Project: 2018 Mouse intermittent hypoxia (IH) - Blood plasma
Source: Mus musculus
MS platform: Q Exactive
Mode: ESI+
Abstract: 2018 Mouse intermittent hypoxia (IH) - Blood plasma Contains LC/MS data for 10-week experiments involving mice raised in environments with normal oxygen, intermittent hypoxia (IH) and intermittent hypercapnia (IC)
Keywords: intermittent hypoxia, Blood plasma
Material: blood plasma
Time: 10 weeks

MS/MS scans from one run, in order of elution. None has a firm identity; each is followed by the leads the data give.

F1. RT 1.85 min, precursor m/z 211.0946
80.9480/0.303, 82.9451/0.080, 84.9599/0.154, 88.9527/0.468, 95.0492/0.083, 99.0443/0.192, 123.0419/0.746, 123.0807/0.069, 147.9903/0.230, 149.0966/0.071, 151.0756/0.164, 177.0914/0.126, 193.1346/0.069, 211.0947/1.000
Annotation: Tentative composition C9H16NaO4+. This ion alone may not settle the call.

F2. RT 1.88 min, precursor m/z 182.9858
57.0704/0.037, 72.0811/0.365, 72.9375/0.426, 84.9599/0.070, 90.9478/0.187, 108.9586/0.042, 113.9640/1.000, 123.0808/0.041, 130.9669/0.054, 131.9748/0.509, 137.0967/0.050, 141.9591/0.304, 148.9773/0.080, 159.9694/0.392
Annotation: Likely inorganic or metal-containing ion.

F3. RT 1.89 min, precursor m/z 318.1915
60.0813/0.269 [C3H10N+], 83.0857/0.272 [C6H11+], 85.0286/0.817 [C4H5O2+], 95.0856/0.045 [C7H11+], 111.0808/0.211 [C7H11O+], 125.0965/0.043 [C8H13O+], 129.0914/0.051 [C7H13O2+], 139.0760/0.171 [C8H11O2+], 144.1024/0.091 [C7H14NO2+], 157.0862/0.439 [C8H13O3+], 175.0969/0.797 [C8H15O4+], 176.1004/0.069, 259.1179/0.238 [C12H19O6+], 318.1915/1.000 [C15H28NO6+ (precursor)]
Annotation: Tentatively the lipid CAR 8:1;O2 (C15H27NO6, [M+H]+).

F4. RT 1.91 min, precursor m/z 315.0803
59.0496/0.027 [C3H7O+], 89.0598/0.037 [C4H9O2+], 102.0916/0.242 [C5H12NO+], 123.1171/0.037, 132.0204/0.017, 133.0865/0.028 [C6H13O3+], 151.0390/0.021 [C8H7O3+], 179.0345/0.026 [C9H7O4+], 182.0431/0.077 [C6H9NNaO4+], 196.0618/0.022 [C9H10NO4+], 219.9963/0.016, 232.9278/0.019, 250.9397/0.019, 315.0802/1.000 [C10H16N2NaO8+ (precursor)]
Annotation: Likely EDTA, O=C(O)CN(CCN(CC(=O)O)CC(=O)O)CC(=O)O (C10H16N2O8, [M+Na]+). This scan alone may not settle the call.
Candidates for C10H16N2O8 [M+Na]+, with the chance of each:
- 76% EDTA, O=C(O)CN(CCN(CC(=O)O)CC(=O)O)CC(=O)O
- 24% none of these

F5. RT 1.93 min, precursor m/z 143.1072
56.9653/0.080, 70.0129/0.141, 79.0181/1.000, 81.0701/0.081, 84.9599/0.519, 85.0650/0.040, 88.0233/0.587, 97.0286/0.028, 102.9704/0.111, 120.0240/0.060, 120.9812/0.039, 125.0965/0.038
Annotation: Fragments with one fitting formula: 81.0701 C6H9+.

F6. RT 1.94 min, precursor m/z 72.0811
55.0548/0.830 [C4H7+], 56.0500/0.017, 56.0581/0.032, 57.0578/0.234, 72.0811/1.000 [C4H10N+ (precursor)]
Annotation: Tentative composition C4H10N+.

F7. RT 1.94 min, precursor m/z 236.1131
57.0341/0.102 [C3H5O+], 90.9768/0.040, 159.0654/1.000 [C7H11O4+], 160.0690/0.079, 172.9782/0.024, 218.1178/0.021
Annotation: [M+NH4]+ of C9H14O6; best candidate, uncertain: triacetin, CC(=O)OCC(COC(C)=O)OC(C)=O.
Candidates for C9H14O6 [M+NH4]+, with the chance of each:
- 56% triacetin, CC(=O)OCC(COC(C)=O)OC(C)=O
- 44% none of these

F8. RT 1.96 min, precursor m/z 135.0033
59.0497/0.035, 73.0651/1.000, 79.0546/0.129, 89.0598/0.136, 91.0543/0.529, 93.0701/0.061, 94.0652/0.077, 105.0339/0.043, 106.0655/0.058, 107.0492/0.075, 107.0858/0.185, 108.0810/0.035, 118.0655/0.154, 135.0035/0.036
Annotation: No annotation.

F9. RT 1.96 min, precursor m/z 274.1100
70.0656/0.183 [C4H8N+], 91.0543/0.097 [C7H7+], 104.0530/0.209 [C4H10NS+], 105.0702/0.166 [C8H9+], 116.0710/1.000 [C5H10NO2+], 119.0496/0.117 [C8H7O+], 121.0289/0.283 [C7H5O2+], 151.0759/0.177 [C9H11O2+], 167.0341/0.139 [C8H7O4+], 179.0707/0.148 [C10H11O3+], 197.0820/0.143 [C10H13O4+], 232.9288/0.191, 250.9391/0.150, 257.0843/0.143 [C12H17O4S+]
Annotation: Tentative composition C12H20NO4S+. This scan alone may not settle the call.

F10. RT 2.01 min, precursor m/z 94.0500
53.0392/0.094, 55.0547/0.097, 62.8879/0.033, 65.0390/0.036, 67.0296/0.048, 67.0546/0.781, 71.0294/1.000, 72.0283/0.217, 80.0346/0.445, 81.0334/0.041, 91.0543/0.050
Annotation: No confident match or formula.

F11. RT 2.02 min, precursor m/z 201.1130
83.0858/0.124 [C6H11+], 91.0544/0.111 [C7H7+], 93.0701/0.145 [C7H9+], 95.0857/0.245 [C7H11+], 99.0443/0.145 [C5H7O2+], 101.0235/0.236 [C4H5O3+], 109.1015/0.148 [C8H13+], 119.0860/0.669 [C9H11+], 131.9747/0.130, 137.0967/1.000 [C9H13O+], 138.1000/0.118, 147.0810/0.141 [C10H11O+], 165.0914/0.421 [C10H13O2+], 201.1131/0.399 [C10H17O4+ (precursor)]
Annotation: Likely formula C10H16O4 ([M+H]+, ion C10H17O4+).

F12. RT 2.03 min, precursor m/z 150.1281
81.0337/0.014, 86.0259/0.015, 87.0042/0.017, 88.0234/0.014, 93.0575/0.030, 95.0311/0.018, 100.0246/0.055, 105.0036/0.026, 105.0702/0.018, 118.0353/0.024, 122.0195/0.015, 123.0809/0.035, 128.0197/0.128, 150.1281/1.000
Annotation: Tentative composition C10H16N+.

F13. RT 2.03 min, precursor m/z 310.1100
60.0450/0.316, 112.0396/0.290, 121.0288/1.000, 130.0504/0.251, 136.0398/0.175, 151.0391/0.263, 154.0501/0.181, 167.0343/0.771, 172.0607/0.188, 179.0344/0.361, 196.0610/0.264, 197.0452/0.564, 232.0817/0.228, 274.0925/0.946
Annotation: Fragments with one fitting formula: 154.0501 C7H8NO3+, 130.0504 C5H8NO3+, 112.0396 C5H6NO2+, 60.0450 C2H6NO+.

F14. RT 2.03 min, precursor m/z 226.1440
76.0396/0.427 [C2H6NO2+], 81.0701/0.141 [C6H9+], 84.9599/0.216, 90.9768/0.153, 109.1015/1.000 [C8H13+], 110.1049/0.094, 123.1172/0.341 [C9H15+], 143.9973/0.103, 151.1122/0.112 [C10H15O+], 161.9697/0.120, 162.0075/0.267, 163.0029/0.100, 180.1386/0.163 [C11H18NO+], 226.1441/0.190 [C12H20NO3+ (precursor)]
Annotation: Likely formula C12H19NO3 ([M+H]+, ion C12H20NO3+). Class: Carboxylic acids and derivatives.

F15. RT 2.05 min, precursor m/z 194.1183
58.0657/0.161 [C3H8N+], 69.0451/0.025, 71.9522/0.031, 91.0544/0.023 [C7H7+], 105.0371/0.083, 107.0493/0.034 [C7H7O+], 113.9640/0.021, 130.9895/0.018, 135.0446/0.515 [C8H7O2+], 136.0480/0.044, 149.0966/0.058 [C10H13O+], 149.9618/0.019, 176.1439/0.018, 194.1184/1.000 [C11H16NO2+ (precursor)]
Annotation: Likely formula C11H15NO2 ([M+H]+, ion C11H16NO2+). This scan alone may not settle the call.

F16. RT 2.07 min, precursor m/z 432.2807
87.0442/0.056 [C4H7O2+], 89.0598/1.000 [C4H9O2+ from *CCOCCO], 90.0632/0.042, 133.0864/0.584 [C6H13O3+ from *CCOCCOCCO], 134.0896/0.040, 177.1125/0.140 [C8H17O4+ from *CCOCCOCCOCCO], 415.2542/0.095 [C18H39O10+], 416.2576/0.022
Annotation: Likely Nonaethylene glycol, OCCOCCOCCOCCOCCOCCOCCOCCOCCO (C18H38O10, [M+NH4]+). Class: Organooxygen compounds.
Candidates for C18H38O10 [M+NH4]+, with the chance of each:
- 88% Nonaethylene glycol, OCCOCCOCCOCCOCCOCCOCCOCCOCCO
- 12% none of these

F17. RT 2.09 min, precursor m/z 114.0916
68.0499/0.055 [C4H6N+], 69.0702/0.099 [C5H9+], 70.0655/0.046 [C4H8N+], 71.0294/0.240, 72.0811/0.095 [C4H10N+], 72.9375/0.104, 73.0651/0.044 [C4H9O+], 79.0545/0.034 [C6H7+], 80.0346/0.081, 86.0602/0.069 [C4H8NO+], 90.9477/0.051, 96.0808/0.129 [C6H10N+], 97.0649/0.040 [C6H9O+], 114.0917/1.000 [C6H12NO+ (precursor)]
Annotation: Likely formula C6H11NO ([M+H]+, ion C6H12NO+).

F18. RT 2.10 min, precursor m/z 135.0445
53.0391/0.005 [C4H5+], 73.0651/0.069, 79.0545/0.061 [C6H7+], 89.0598/0.012, 91.0543/0.059 [C7H7+], 107.0494/0.024 [C7H7O+], 107.0859/0.006, 133.0290/0.007, 135.0445/1.000 [C8H7O2+ (precursor)]
Annotation: The ion is C8H7O2+.

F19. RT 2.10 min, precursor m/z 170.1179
55.0548/0.376 [C4H7+], 72.0447/0.609 [C3H6NO+], 79.0545/0.355 [C6H7+], 83.0857/0.674 [C6H11+], 88.9527/0.877, 89.0711/1.000, 93.0701/0.341 [C7H9+], 97.1013/0.738 [C7H13+], 107.0857/0.765 [C8H11+], 125.0965/0.978 [C8H13O+], 135.0809/0.358 [C9H11O+], 146.9616/0.333, 153.0913/0.403 [C9H13O2+], 170.1178/0.643 [C9H16NO2+ (precursor)]
Annotation: The ion is C9H16NO2+.

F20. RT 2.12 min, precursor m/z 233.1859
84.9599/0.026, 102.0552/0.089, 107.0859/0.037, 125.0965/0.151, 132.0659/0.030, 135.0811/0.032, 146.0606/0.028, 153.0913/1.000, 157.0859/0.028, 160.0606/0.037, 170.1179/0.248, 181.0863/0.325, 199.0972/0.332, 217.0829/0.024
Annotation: Fragments with one fitting formula: 102.0552 C4H8NO2+.

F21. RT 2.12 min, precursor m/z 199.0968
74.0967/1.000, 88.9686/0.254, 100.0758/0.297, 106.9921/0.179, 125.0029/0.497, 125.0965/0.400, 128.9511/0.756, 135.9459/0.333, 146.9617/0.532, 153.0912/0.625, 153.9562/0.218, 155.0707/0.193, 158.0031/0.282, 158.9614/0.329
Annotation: Tentative composition C10H15O4+. This spectrum alone may not be enough to confirm it. Some main peaks are unassigned, so the spectrum may be mixed.

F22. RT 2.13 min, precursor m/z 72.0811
55.0548/0.804 [C4H7+], 56.0500/0.021, 56.0581/0.035, 57.0578/0.225, 72.0811/1.000 [C4H10N+ (precursor)]
Annotation: Tentative composition C4H10N+.

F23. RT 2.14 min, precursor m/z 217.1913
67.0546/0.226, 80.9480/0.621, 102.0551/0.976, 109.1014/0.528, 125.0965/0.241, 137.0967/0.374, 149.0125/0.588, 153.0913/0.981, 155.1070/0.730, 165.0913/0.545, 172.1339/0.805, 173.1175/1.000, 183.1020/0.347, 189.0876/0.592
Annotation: Possibly a dimer of the ion at 109.1014. Losses from the precursor: C2H7N to 172.1339. Fragments with one fitting formula: 172.1339 C9H18NO2+, 109.1014 C8H13+, 102.0551 C4H8NO2+, 67.0546 C5H7+.

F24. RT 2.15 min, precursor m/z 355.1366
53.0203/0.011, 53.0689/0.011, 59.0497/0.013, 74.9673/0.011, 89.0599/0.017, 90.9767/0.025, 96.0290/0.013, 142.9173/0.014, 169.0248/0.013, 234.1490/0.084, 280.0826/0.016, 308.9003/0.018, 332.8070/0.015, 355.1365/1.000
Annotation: Fragments with one fitting formula: 169.0248 C6H5N2O4+, 89.0599 C4H9O2+, 59.0497 C3H7O+.

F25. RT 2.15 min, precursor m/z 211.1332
80.9481/0.396, 88.9527/1.000, 95.0493/0.223 [C6H7O+], 99.0442/0.445 [C5H7O2+], 106.9634/0.243, 107.0858/0.194 [C8H11+], 133.1016/0.256 [C10H13+], 135.0808/0.240 [C9H11O+], 147.9903/0.309, 151.1120/0.247 [C10H15O+], 153.0912/0.219 [C9H13O2+], 193.1230/0.292 [C12H17O2+], 194.1163/0.638, 211.1320/0.282 [C12H19O3+ (precursor)]
Annotation: The ion is C12H19O3+.

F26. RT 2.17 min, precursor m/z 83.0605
53.0028/0.377, 55.0184/0.022, 55.0548/0.225, 56.0500/0.874 [C3H6N+], 57.0704/0.031, 59.0497/0.035, 71.0294/0.023, 74.0967/0.069, 83.0606/1.000 [C4H7N2+ (precursor)]
Annotation: Likely formula C4H6N2 ([M+H]+, ion C4H7N2+).
Candidates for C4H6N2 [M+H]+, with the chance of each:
- 42% Fomepizole, Cc1cn[nH]c1
- 8% 4-methylimidazole, Cc1cnc[nH]1
- 50% none of these

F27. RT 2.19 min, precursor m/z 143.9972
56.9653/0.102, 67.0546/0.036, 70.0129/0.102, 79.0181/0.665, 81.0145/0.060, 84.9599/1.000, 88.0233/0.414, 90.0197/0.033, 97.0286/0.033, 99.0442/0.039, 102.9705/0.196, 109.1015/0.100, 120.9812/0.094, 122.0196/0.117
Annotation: Fragments with one fitting formula: 79.0181 C5H3O+.

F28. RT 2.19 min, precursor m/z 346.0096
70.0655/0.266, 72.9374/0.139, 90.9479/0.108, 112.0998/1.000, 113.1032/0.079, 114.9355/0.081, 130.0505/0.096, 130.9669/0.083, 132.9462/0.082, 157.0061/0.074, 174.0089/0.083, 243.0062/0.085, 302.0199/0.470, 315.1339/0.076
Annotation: Probably not a sample metabolite as such: iron adduct ion, FeC10H14N2O8+.

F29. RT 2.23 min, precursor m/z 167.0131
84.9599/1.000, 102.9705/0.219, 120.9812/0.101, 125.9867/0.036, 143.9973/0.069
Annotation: Likely inorganic or metal-containing ion.
